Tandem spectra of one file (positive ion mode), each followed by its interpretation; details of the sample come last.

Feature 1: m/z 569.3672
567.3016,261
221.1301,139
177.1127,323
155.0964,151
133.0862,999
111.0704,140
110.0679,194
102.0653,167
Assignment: Candidate ion formulas, none certain: C29H54NaO9+ 0.10. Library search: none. tR 4.4 min.

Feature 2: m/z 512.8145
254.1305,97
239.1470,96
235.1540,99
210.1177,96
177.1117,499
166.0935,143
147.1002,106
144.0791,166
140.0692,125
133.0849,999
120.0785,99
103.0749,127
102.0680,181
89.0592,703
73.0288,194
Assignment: Low-mass fragments fit 89.0592 C4H9O2+, 73.0288 C3H5O2+. No formula scored well. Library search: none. tR 4.4 min.

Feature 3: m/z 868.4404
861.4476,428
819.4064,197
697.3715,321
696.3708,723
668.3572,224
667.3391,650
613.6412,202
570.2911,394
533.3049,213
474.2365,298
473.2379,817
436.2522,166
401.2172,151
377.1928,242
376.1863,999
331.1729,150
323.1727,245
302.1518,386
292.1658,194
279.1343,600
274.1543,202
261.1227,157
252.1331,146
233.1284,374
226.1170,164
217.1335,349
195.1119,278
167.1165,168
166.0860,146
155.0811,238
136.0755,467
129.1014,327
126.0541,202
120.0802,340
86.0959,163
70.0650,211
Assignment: Low-mass fragments fit 120.0802 C8H10N+, 86.0959 C5H12N+, 70.0650 C4H8N+. No formula scored well. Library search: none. tR 4.5 min.

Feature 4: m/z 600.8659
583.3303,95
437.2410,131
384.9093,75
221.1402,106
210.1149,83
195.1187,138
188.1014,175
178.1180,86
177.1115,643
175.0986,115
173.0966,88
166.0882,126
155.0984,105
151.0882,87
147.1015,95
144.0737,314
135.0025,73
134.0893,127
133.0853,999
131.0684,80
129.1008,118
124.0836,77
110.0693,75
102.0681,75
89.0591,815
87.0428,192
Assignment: Low-mass fragments fit 147.1015 C7H15O3+, 89.0591 C4H9O2+. No formula scored well. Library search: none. tR 4.6 min.

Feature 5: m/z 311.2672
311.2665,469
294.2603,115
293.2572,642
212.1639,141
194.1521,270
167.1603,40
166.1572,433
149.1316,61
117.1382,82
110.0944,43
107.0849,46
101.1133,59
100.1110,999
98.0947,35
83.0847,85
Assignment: Precursor loses H2O to 293.2572. Low-mass fragments fit 117.1382 C6H17N2+, 83.0847 C6H11+. No formula scored well. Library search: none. tR 4.6 min.

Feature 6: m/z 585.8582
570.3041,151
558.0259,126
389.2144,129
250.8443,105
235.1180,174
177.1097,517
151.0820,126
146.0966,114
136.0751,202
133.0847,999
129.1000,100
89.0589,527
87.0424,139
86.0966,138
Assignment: Low-mass fragments fit 146.0966 C10H12N+, 89.0589 C4H9O2+, 86.0966 C5H12N+. No formula scored well. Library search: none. tR 4.7 min.

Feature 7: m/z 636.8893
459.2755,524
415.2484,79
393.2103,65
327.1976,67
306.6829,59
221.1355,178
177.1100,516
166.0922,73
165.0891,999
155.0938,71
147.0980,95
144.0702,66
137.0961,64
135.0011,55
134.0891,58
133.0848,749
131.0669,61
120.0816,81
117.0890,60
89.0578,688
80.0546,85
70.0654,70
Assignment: Low-mass fragments fit 120.0816 C8H10N+, 70.0654 C4H8N+. No formula scored well. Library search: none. tR 4.9 min.

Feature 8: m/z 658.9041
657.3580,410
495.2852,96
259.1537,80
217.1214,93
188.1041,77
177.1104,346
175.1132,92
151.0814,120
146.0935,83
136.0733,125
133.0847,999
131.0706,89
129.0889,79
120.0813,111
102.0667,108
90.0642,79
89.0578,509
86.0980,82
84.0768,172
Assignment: Low-mass fragments fit 131.0706 C6H11O3+, 120.0813 C8H10N+. No formula scored well. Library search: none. tR 4.9 min.

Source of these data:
Species: Homo sapiens
Acquired on: maXis
Material: saliva
Treatment: after tooth brushing
Time: time point 2
Extract: methanol
Title: SEED - Saliva Metabolomics
Tags: SEED, Saliva
